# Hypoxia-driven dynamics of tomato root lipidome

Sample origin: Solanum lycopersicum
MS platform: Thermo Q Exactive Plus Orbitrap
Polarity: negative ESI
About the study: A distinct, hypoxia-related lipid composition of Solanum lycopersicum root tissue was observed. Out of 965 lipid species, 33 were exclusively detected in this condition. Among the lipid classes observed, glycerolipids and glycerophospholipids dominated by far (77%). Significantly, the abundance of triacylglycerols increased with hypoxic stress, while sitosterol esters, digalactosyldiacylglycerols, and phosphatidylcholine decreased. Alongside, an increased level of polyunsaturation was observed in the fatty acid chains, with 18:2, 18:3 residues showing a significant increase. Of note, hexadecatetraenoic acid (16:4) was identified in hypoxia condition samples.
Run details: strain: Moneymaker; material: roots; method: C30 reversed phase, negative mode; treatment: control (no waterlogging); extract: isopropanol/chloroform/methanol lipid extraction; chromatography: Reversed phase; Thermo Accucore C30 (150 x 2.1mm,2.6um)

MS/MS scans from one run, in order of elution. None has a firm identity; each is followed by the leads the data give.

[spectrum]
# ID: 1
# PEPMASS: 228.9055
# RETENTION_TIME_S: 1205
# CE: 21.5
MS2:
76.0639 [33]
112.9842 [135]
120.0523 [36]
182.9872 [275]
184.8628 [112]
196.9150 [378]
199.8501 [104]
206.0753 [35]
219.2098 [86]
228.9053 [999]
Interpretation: Likely inorganic or metal-containing ion.

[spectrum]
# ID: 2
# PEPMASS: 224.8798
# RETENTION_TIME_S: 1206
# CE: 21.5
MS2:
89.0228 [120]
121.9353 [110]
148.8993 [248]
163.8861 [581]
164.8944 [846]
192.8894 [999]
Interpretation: Likely inorganic or metal-containing ion.

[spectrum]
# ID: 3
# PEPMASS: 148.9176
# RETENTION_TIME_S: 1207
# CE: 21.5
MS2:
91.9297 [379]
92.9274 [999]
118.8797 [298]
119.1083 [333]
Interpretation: Likely inorganic or metal-containing ion.

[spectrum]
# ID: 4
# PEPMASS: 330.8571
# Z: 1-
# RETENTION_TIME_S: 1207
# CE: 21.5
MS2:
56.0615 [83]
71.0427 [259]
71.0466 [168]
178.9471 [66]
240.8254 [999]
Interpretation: Likely inorganic or metal-containing ion.

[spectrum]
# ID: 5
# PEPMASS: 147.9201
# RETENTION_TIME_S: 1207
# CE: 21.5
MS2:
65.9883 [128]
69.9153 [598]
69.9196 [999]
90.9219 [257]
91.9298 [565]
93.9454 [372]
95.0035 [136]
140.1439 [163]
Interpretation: Likely inorganic or metal-containing ion.

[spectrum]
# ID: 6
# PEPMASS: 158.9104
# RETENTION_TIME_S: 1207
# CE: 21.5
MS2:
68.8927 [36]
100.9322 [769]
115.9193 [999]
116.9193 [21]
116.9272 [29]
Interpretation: Likely inorganic or metal-containing ion. The spectrum may be mixed.

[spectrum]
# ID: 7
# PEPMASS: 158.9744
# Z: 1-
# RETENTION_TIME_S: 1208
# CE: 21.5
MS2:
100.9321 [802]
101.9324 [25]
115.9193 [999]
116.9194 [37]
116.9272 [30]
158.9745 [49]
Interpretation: Likely inorganic or metal-containing ion.

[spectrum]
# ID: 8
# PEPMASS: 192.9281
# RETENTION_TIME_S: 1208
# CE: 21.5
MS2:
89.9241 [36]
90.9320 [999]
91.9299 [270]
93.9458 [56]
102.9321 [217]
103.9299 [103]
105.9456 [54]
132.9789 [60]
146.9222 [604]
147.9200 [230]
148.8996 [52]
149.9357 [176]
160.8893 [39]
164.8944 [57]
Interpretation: Likely inorganic or metal-containing ion.

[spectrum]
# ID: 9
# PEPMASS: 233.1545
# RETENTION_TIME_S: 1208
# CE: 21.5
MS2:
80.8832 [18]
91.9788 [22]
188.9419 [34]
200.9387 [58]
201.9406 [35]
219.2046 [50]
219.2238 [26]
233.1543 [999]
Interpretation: Likely inorganic or metal-containing ion. This scan alone may not settle the call.

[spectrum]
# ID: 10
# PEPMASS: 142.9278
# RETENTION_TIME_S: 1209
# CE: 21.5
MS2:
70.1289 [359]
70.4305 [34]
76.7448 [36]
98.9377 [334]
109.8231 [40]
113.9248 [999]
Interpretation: Likely inorganic or metal-containing ion. This scan alone may not settle the call.

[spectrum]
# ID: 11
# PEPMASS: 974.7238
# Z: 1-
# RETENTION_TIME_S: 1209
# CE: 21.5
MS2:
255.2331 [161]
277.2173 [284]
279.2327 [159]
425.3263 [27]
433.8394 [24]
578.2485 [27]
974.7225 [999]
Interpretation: C57H101NO9P-; most likely C57H102NO9P as [M-H]-. No structure assigned. Likely class: Glycerophospholipids.
Chance of each structure for C57H102NO9P [M-H]-: CCC=CCC=CCC=CCCCCCCCC(=O)OC(COC(=O)CCCCCCCCCCCCCCC)COP(=O)(O)OCCNC(=O)CCCCCCCC=CCC=CCCCCC: 0.30; CCC=CCC=CCC=CCCCCCCCC(=O)OCC(COP(=O)(O)OCCNC(=O)CCCCCCCC=CCC=CCCCCC)OC(=O)CCCCCCCCCCCCCCC: 0.10; none of these: 0.60
Fragment ions: 255.2331: C16H31O2-; 277.2173: C18H29O2-; 279.2327: C18H31O2-; 425.3263: C25H45O5-; 974.7225: precursor

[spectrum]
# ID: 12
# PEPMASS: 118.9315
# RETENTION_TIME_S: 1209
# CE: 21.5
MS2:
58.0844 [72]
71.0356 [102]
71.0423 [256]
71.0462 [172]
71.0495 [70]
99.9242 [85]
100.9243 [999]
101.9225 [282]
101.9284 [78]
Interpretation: Likely inorganic or metal-containing ion. The spectrum may be mixed.

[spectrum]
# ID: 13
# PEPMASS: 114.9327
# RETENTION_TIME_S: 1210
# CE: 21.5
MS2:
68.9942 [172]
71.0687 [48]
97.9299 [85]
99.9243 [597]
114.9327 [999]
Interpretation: Likely inorganic or metal-containing ion. This scan alone may not settle the call.

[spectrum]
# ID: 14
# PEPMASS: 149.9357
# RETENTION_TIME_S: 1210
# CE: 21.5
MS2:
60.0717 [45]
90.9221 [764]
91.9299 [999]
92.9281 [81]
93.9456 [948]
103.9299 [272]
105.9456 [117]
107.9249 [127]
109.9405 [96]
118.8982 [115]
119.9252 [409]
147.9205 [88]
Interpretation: Likely inorganic or metal-containing ion.

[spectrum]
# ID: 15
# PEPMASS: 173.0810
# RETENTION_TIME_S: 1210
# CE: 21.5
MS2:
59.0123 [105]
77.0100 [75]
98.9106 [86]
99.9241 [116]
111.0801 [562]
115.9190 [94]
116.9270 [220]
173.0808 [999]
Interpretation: Likely inorganic or metal-containing ion. This scan alone may not settle the call.

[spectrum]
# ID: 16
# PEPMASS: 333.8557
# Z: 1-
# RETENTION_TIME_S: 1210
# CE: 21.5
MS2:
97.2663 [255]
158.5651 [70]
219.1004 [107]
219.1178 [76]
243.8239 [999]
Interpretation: Likely inorganic or metal-containing ion. This scan alone may not settle the call.

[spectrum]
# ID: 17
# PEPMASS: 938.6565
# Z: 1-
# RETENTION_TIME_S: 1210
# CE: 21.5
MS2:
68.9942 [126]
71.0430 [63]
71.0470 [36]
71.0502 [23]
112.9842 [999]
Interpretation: Tentative composition C50H93NNaO13-. Another ion of the same compound would help confirm this.

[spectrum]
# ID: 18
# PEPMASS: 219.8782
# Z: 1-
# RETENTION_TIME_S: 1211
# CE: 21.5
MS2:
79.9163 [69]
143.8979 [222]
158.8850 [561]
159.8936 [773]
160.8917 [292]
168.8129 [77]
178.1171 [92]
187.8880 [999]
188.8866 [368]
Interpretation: Likely inorganic or metal-containing ion.

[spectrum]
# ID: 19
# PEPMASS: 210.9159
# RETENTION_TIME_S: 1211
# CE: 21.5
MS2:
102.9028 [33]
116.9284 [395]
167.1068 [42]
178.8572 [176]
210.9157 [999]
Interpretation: Likely inorganic or metal-containing ion. This scan alone may not settle the call.

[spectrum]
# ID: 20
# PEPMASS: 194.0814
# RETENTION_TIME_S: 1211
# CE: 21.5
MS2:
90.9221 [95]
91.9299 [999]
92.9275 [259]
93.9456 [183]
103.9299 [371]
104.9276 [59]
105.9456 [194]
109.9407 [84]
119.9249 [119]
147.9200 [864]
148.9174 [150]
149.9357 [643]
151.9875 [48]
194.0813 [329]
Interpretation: Likely inorganic or metal-containing ion. The spectrum may be mixed.

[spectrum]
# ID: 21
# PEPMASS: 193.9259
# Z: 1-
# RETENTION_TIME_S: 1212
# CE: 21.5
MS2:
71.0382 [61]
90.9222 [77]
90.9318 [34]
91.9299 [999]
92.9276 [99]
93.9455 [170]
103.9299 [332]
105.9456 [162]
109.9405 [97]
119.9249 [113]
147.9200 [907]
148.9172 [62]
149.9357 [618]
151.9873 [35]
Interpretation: Likely inorganic or metal-containing ion.

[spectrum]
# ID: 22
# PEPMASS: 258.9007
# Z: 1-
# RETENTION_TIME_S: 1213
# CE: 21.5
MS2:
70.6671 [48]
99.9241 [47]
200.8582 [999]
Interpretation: Likely inorganic or metal-containing ion. This scan alone may not settle the call.

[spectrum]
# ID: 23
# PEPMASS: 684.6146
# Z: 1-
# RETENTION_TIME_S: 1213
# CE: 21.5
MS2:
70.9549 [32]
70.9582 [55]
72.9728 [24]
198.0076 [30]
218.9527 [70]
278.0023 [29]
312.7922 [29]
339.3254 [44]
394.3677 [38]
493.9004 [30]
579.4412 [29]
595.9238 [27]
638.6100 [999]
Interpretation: Ion formula C41H82NO6-; adduct and structure open. This scan alone may not settle the call.
Fragment ions: 638.6100: C40H80NO4- (CH2O2 lost)

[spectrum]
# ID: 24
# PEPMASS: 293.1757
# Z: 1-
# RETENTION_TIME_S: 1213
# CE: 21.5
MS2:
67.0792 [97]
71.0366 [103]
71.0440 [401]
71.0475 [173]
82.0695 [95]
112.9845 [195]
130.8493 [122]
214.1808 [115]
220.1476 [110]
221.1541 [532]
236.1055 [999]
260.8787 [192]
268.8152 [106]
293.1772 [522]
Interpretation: C17H25O4-; most likely C17H26O4 as [M-H]-. No structure assigned.
Fragment ions: 220.1476: C14H20O2-•; 221.1541: C14H21O2- (C3H4O2 lost); 236.1055: C13H16O4-•; 293.1772: precursor

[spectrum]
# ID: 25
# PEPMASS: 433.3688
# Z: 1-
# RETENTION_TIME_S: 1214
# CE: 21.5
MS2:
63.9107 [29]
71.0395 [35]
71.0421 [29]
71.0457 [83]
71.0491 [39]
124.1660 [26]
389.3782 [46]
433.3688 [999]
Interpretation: Ion formula C28H49O3-; adduct and structure open. This scan alone may not settle the call.

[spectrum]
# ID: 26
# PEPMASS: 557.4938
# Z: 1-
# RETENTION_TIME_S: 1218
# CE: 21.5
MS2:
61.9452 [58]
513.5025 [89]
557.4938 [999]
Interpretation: Tentative composition C37H65O3-. This scan alone may not settle the call.
Fragment ions: 513.5025: C36H65O- (CO2 lost); 557.4938: precursor

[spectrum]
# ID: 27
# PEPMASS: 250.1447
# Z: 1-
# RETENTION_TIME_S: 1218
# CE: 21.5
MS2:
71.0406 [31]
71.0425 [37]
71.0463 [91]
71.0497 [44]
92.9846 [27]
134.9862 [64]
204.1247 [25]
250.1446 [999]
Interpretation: Likely inorganic or metal-containing ion. This scan alone may not settle the call.

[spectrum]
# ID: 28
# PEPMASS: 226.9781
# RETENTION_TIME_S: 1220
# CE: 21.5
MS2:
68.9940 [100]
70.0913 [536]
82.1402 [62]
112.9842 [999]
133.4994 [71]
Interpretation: Likely inorganic or metal-containing ion. This scan alone may not settle the call.

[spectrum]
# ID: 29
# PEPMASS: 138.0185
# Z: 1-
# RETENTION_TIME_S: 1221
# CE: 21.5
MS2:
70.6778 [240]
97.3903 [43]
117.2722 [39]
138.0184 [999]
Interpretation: Likely inorganic or metal-containing ion. This scan alone may not settle the call.
